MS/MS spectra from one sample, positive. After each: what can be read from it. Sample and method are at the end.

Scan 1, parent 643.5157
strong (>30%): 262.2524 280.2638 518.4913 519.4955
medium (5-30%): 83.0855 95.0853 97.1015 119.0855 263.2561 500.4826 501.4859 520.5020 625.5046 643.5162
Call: Main product ions: 518.4913 C34H64NO2+, 500.4826 C34H62NO+, 280.2638 C18H34NO+, 262.2524 C18H32N+. Likely formula C36H71N2O5P ([M+H]+, ion C36H72N2O5P+). (p = 0.70). RT 23.9 min.
Candidates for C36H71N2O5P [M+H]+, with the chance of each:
0.34 CCCCCCCCCC=CCCC=CC(O)C(COP(=O)(O)CCN)NC(=O)CCCCCCCCCCCCCCC
0.66 none of these

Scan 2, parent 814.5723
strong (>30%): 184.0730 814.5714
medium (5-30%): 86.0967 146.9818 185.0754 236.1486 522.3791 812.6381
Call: Peaks explained: 146.9818 C2H5NaO4P+, 86.0967 C5H12N+. Ion formula probably C46H82NNaO7P+. Likely class: Glycerophospholipids. (p = 0.80). RT 23.6 min.

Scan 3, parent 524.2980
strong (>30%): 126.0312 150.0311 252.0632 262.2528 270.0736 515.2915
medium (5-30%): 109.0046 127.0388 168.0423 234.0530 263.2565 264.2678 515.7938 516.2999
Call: Ranked ion formulas (unconfirmed): C24H47NO9P+, score 0.45. RT 24.1 min.

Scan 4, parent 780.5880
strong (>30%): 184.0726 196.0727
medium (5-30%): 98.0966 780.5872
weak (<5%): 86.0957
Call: Fragments: 196.0727 C6H15NO4P+, 98.0966 C6H12N+, 86.0957 C5H12N+. Ion formula probably C45H83NO7P+. Likely class: Glycerophospholipids. (p = 0.89). RT 23.7 min.

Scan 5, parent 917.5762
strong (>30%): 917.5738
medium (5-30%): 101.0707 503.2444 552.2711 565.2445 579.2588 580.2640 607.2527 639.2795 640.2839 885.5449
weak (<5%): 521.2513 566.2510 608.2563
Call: Fragments: 639.2795 C36H39N4O7+, 579.2588 C34H35N4O5+. Ion formula probably C56H77N4O7+. (p = 0.63). RT 23.5 min.
Candidates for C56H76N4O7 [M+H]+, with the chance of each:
0.50 C=Cc1c(C)c2cc3nc(c4c5nc(cc6[nH]c(cc1[nH]2)c(C)c6CC)C(C)=C5C(=O)OC4(OC)C(=O)OC)C(CCC(=O)OCC=C(C)CCCC(C)CCCC(C)CCCC(C)C)C3C
0.50 none of these

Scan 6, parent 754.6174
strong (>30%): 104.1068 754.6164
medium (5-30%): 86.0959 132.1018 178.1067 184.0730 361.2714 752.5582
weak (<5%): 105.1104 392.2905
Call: Fragments with one fitting formula: 104.1068 C5H14NO+, 86.0959 C5H12N+. RT 23.6 min.

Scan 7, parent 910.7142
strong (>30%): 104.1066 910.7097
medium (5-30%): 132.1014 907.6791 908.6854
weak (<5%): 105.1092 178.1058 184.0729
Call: Ion formula probably C56H96NO8+. RT 23.0 min.

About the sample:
Source: Orbicella faveolata
Acquired on: impact II
Preparation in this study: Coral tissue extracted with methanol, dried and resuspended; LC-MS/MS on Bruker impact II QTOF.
Setting: ECA
Time: Winter
Treatment: amoxicillin
Health: healthy (SCTLD absent)
Material: coral tissue extract
Dataset: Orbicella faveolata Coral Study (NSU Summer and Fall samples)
